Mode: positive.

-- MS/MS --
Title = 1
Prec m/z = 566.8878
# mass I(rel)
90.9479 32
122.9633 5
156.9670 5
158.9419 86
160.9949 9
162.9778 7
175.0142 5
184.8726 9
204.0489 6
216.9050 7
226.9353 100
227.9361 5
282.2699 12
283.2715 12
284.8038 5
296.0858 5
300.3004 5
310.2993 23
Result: Reads as inorganic or metal-containing ion. RT = 9.9 min

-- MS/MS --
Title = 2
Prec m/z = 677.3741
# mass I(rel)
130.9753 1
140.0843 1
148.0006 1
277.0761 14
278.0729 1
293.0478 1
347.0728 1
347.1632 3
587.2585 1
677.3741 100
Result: Candidate ion formulas, none certain: C31H58NaO14+ 0.14. RT = 4.8 min

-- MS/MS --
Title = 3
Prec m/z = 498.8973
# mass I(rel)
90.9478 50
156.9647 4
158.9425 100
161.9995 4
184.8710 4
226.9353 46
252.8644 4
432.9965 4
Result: Reads as inorganic or metal-containing ion. RT = 9.9 min

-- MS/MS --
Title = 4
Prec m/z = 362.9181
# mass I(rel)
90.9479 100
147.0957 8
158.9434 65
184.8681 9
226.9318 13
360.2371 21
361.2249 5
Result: Reads as inorganic or metal-containing ion. RT = 9.7 min

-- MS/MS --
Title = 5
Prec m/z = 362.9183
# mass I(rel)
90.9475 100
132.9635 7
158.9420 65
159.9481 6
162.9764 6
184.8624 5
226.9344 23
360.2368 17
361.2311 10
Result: Reads as inorganic or metal-containing ion. RT = 9.7 min

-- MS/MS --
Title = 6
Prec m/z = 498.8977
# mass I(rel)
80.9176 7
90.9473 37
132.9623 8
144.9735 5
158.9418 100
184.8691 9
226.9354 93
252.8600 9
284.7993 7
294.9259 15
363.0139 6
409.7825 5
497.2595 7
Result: Reads as inorganic or metal-containing ion. RT = 9.7 min

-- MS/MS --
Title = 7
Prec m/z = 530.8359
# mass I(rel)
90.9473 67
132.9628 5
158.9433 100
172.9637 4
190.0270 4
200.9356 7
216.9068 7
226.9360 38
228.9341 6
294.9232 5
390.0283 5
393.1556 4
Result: Reads as inorganic or metal-containing ion. RT = 9.7 min

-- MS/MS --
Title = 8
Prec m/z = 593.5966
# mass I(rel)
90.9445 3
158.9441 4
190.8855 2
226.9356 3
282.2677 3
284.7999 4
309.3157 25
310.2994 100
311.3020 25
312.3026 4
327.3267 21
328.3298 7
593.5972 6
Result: Candidate ion formulas, none certain: C38H77N2O2+ 0.87. Top candidate: [M+H]+ of C38H76N2O2. Assuming C38H77N2O2+: peaks explained: 327.3267 C21H43O2+, 309.3157 C21H41O+. RT = 9.2 min

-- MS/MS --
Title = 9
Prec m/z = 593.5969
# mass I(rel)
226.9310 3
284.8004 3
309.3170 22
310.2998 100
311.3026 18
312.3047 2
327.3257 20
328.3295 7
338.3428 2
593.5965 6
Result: Candidate ion formulas, none certain: C38H77N2O2+ 0.58. Top candidate: [M+H]+ of C38H76N2O2. Assuming C38H77N2O2+: main product ions: 327.3257 C21H43O2+, 309.3170 C21H41O+. RT = 9.2 min

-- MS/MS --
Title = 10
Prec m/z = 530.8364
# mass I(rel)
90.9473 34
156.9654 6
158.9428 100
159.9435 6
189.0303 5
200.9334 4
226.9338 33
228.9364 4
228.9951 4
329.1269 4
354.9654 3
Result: Reads as inorganic or metal-containing ion. RT = 9.8 min

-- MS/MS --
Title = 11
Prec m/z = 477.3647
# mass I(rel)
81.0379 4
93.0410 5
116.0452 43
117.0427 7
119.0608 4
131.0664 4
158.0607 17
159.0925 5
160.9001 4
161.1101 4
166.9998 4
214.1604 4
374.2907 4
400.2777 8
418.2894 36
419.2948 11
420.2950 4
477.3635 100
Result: Precursor loses C3H9N to 418.2894. RT = 4.2 min

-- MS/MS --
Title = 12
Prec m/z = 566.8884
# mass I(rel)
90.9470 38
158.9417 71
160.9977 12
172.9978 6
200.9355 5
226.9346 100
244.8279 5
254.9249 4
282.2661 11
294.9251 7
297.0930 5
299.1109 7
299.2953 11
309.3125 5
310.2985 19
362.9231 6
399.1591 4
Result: Reads as inorganic or metal-containing ion. RT = 9.9 min

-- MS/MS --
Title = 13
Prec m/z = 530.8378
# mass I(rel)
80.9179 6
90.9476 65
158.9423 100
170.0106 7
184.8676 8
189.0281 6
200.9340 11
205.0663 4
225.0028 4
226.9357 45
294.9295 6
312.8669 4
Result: Reads as inorganic or metal-containing ion. RT = 9.7 min

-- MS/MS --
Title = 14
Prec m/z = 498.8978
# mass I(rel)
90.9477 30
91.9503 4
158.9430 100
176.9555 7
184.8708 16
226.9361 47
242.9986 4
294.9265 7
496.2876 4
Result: Reads as inorganic or metal-containing ion. RT = 9.8 min

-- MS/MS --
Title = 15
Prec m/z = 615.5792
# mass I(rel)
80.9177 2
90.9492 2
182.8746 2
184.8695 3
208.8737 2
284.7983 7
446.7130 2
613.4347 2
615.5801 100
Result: Reads as inorganic or metal-containing ion. A better scan would help confirm this. RT = 9.1 min

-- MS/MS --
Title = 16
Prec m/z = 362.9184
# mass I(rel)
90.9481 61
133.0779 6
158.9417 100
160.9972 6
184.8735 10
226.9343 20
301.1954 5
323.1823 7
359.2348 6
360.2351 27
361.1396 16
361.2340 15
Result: Reads as inorganic or metal-containing ion. RT = 9.6 min

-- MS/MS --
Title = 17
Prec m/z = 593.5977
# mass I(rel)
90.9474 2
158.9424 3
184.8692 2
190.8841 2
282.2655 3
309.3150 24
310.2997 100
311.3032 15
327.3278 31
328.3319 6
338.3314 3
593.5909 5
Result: Candidate ion formulas, none certain: C38H77N2O2+ 0.47. RT = 9.2 min

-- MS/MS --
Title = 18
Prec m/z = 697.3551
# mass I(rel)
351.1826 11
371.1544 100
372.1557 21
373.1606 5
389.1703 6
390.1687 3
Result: Candidate ion formulas, none certain: C39H53O11+ 0.09. RT = 5.1 min

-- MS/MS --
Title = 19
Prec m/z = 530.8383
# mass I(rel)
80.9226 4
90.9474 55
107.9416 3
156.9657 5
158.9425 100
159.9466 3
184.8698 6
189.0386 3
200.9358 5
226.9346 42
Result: Reads as inorganic or metal-containing ion. RT = 9.8 min

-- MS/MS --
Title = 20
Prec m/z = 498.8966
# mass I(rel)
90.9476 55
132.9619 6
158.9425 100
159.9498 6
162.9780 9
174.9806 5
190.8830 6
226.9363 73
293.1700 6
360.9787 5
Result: Reads as inorganic or metal-containing ion. RT = 9.8 min

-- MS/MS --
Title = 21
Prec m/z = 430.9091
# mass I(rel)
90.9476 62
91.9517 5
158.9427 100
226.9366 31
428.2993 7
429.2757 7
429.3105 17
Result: Reads as inorganic or metal-containing ion. RT = 9.7 min

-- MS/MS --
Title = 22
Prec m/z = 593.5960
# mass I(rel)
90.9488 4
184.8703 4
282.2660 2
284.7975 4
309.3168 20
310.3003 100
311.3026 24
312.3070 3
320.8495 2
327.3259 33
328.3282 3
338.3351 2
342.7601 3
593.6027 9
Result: Candidate ion formulas, none certain: C38H77N2O2+ 0.79. Top candidate: [M+H]+ of C38H76N2O2. Assuming C38H77N2O2+: fragment formulas: 327.3259 C21H43O2+, 309.3168 C21H41O+. RT = 9.2 min

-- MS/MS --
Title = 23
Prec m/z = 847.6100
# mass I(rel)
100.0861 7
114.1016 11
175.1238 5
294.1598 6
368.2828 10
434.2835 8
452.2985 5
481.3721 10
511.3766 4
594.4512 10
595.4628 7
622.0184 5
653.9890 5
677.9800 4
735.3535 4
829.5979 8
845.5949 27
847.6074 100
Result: Precursor loses H2O to 829.5979. RT = 4.3 min

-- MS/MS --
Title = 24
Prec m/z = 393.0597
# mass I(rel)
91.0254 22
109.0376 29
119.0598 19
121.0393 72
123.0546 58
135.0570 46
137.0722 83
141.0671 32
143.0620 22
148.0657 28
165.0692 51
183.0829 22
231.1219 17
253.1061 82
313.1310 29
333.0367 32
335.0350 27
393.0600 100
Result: Precursor loses C2H4O2 to 333.0367. RT = 4.4 min

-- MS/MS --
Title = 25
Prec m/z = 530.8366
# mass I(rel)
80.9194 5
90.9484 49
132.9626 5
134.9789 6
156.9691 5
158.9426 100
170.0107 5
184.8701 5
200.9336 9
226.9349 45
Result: Reads as inorganic or metal-containing ion. RT = 9.8 min

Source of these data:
Species: Cyanobacteria
Acquired on: maXis
Preparation in this study: Extracts and SPE fractions; UltiMate 3000 UPLC, Kinetex 1.7 um C18 column (50x2.1 mm), maXis Impact HD Q-TOF with ESI, Bruker.
Method: C18 reversed phase, ESI, maXis Q-TOF
Title: Cyanobacteria extracts and fractions - LC-MSMS
Accession: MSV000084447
